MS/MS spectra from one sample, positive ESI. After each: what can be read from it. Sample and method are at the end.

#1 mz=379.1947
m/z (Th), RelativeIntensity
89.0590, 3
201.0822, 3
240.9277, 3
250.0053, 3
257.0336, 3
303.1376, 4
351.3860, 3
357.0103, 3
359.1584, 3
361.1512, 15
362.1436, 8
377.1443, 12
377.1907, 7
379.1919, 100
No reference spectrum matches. Formula: undetermined. Small ions: 89.0590 C4H9O2+. It comes off at 2.2 min.

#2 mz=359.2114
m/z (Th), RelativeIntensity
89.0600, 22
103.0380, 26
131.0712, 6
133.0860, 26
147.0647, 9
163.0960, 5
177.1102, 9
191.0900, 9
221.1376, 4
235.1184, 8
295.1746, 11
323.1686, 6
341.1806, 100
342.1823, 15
Probably not a sample metabolite as such: magnesium adduct ion, MgC17H35O4S+. It comes off at 2.4 min.

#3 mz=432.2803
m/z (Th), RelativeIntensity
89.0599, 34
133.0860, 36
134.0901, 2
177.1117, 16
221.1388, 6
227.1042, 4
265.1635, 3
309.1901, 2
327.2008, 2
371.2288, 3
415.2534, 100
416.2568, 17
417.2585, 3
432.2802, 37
[M+NH4]+ of C18H38O10, probably Nonaethylene glycol, OCCOCCOCCOCCOCCOCCOCCOCCOCCO. It comes off at 2.6 min.
Ranked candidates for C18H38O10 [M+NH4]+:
- 87% Nonaethylene glycol, OCCOCCOCCOCCOCCOCCOCCOCCOCCO
- 13% none of these
Peak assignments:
- 89.0599: C4H9O2+ from *CCOCCO
- 221.1388: C10H21O5+ from *CCOCCOCCOCCOCCO
- 415.2534: C18H39O10+ (loss of NH3)
- 432.2802: precursor

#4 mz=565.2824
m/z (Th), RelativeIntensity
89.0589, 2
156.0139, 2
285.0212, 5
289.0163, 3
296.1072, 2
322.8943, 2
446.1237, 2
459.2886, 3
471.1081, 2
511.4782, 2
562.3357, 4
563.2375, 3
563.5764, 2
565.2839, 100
Best ion formula, uncertain: C24H46NaO13+. This ion alone may not settle the call. It comes off at 2.8 min.

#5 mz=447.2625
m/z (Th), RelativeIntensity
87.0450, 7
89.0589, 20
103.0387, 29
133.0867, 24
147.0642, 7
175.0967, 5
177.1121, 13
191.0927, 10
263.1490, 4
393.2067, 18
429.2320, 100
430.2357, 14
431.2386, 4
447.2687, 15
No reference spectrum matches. Formula: undetermined. Small ions: 103.0387 C4H7O3+, 89.0589 C4H9O2+. It comes off at 2.7 min.

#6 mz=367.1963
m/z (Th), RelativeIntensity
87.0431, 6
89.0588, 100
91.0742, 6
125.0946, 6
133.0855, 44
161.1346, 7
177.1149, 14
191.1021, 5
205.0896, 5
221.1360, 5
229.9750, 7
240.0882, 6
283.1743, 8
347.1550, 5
Ion C16H31O9+, likely [M+H]+ of C16H30O9; structure open. A better scan would help confirm this. It comes off at 2.5 min.
Peak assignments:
- 87.0431: C4H7O2+
- 89.0588: C4H9O2+
- 91.0742: C4H11O2+
- 283.1743: C12H27O7+ (loss of C4H4O2)

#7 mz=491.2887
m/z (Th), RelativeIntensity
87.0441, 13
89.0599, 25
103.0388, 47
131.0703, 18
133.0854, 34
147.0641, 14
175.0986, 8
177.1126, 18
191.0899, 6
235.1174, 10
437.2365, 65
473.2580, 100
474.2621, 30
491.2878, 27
Best ion formula, uncertain: C28H44O5P+. The call may need more than this one scan. It comes off at 2.8 min.

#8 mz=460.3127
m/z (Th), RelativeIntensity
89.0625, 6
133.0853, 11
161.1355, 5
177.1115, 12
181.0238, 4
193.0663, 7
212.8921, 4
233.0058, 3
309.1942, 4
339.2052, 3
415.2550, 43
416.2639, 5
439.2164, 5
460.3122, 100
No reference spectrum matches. Formula: undetermined. Neutral losses: C2H7N to 415.2550. It comes off at 2.6 min.

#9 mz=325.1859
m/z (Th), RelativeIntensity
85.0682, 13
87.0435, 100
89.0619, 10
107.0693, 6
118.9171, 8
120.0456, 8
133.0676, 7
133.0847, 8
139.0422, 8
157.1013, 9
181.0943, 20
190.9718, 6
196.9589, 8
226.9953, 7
Best ion formula, uncertain: C14H29O8+. The call may need more than this one scan. It comes off at 2.7 min.
Peak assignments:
- 87.0435: C4H7O2+
- 107.0693: C4H11O3+
- 157.1013: C12H13+

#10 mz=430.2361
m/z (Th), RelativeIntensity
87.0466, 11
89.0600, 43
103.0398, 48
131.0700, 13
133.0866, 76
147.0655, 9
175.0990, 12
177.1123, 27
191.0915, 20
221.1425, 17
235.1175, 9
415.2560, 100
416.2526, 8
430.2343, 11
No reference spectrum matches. Formula: undetermined. Small ions: 89.0600 C4H9O2+. It comes off at 2.7 min.

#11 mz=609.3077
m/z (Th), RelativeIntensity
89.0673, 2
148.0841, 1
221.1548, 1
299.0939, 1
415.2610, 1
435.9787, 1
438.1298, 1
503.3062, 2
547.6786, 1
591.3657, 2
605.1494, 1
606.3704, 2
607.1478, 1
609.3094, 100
Composition C26H50NaO14+; not identified further. This ion alone may not settle the call. It comes off at 2.9 min.

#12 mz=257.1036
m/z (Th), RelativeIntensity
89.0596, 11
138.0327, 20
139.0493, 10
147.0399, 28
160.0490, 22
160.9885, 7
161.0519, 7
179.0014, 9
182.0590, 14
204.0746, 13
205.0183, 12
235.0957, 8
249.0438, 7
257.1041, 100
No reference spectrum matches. Formula: undetermined. Small ions: 139.0493 C6H7N2O2+, 89.0596 C4H9O2+. It comes off at 2.7 min.

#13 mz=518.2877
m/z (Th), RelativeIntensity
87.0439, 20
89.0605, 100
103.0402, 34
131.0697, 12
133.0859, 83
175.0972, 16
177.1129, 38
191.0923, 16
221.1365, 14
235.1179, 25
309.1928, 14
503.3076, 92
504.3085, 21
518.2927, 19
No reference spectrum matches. Formula: undetermined. Small ions: 89.0605 C4H9O2+, 87.0439 C4H7O2+. It comes off at 2.9 min.

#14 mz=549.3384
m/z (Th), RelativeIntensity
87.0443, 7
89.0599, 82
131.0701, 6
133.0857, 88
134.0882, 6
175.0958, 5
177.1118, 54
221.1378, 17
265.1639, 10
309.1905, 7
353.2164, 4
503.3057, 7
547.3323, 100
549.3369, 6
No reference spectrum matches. Formula: undetermined. Small ions: 89.0599 C4H9O2+, 87.0443 C4H7O2+. It comes off at 2.9 min.

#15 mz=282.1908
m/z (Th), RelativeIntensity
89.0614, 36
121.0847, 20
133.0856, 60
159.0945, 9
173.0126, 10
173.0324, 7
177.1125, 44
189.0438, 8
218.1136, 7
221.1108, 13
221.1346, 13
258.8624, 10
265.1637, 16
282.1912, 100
Composition C12H28NO6+; not identified further. A better scan would help confirm this. It comes off at 2.4 min.
Peak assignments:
- 121.0847: C5H13O3+
- 265.1637: C12H25O6+ (loss of NH3)
- 282.1912: precursor

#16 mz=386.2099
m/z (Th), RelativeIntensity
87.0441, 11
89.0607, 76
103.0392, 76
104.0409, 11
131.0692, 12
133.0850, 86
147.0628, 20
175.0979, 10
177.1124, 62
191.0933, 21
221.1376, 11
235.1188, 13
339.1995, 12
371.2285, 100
Probably not a sample metabolite as such: magnesium adduct ion, MgC13H34N2O9+. It comes off at 2.5 min.

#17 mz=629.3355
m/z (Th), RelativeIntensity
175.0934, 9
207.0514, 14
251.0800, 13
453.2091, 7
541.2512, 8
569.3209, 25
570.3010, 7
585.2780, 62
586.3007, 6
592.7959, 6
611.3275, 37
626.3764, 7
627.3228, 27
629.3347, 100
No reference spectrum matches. Formula: undetermined. It comes off at 2.9 min.

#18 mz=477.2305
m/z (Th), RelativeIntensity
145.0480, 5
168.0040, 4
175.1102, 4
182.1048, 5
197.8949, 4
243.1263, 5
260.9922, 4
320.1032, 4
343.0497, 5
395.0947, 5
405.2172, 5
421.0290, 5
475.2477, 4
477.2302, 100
Best ion formula, uncertain: C20H38NaO11+. This ion alone may not settle the call. It comes off at 2.6 min.

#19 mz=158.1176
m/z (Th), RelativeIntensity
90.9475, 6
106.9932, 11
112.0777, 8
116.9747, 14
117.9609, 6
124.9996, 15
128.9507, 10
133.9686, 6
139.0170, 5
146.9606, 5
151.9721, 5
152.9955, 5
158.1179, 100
Best ion formula, uncertain: C8H16NO2+. It comes off at 2.2 min.

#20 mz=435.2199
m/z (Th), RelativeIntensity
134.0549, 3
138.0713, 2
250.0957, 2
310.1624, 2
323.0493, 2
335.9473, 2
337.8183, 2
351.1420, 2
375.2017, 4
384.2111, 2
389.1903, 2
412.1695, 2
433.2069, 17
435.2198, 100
Best ion formula, uncertain: C18H36NaO10+. This ion alone may not settle the call. It comes off at 2.9 min.

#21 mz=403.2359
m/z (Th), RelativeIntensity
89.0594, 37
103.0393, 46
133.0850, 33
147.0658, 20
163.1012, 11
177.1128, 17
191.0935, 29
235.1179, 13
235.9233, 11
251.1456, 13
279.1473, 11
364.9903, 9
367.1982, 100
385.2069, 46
Likely metal adduct ion. It comes off at 2.5 min.

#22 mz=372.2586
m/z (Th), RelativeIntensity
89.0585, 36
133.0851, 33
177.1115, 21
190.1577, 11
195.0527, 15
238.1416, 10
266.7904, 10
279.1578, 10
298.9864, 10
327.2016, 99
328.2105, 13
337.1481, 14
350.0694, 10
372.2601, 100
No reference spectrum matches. Formula: undetermined. Neutral losses: C2H7N to 327.2016. It comes off at 2.3 min.

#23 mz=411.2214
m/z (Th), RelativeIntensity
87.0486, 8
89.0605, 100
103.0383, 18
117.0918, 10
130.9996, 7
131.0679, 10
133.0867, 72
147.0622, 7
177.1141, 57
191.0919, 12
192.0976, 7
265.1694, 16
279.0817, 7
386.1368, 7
Best ion formula, uncertain: C18H35O10+. A better scan would help confirm this. It comes off at 2.6 min.

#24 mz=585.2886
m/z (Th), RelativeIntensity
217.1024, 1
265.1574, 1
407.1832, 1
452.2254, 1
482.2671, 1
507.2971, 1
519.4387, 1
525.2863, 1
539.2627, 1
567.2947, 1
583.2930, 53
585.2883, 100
Best ion formula, uncertain: C24H50KO13+. A better scan would help confirm this. It comes off at 2.9 min.

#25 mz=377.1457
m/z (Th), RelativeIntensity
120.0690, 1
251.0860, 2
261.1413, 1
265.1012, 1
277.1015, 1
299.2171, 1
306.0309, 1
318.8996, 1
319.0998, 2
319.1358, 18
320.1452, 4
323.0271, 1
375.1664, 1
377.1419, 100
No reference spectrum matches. Formula candidates: C20H20F3N2O2+ 0.19. It comes off at 2.4 min.

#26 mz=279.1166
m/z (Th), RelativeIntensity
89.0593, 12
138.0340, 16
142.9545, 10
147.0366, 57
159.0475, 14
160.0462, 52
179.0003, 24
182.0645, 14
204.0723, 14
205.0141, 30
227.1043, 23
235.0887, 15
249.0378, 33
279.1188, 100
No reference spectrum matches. Formula: undetermined. Small ions: 89.0593 C4H9O2+. It comes off at 2.8 min.

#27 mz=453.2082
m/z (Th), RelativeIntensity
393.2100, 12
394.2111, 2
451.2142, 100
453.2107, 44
Best ion formula, uncertain: C18H38KO10+. This ion alone may not settle the call. Some main peaks are unassigned, so the spectrum may be mixed. It comes off at 2.6 min.

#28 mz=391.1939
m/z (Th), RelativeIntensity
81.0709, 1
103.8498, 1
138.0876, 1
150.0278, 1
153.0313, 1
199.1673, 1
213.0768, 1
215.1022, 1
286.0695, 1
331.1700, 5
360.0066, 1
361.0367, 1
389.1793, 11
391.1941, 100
Best ion formula, uncertain: C16H32NaO9+. This ion alone may not settle the call. It comes off at 2.8 min.

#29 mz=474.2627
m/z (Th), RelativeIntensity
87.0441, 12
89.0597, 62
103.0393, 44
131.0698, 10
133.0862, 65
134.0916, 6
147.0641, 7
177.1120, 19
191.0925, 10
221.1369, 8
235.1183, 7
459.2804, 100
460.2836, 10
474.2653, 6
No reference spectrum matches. Formula: undetermined. Small ions: 103.0393 C4H7O3+, 89.0597 C4H9O2+, 87.0441 C4H7O2+. It comes off at 2.8 min.

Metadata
Sample origin: Homo sapiens
Instrument: maXis impact HD
Preparation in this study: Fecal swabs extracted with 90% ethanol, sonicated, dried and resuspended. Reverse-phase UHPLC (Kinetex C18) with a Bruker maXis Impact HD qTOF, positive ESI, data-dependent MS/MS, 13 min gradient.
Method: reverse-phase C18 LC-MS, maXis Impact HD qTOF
Material: stool (fecal swab)
Extract: 90% ethanol-water
Project: American Gut Phase 1 - Metabolomics
Repository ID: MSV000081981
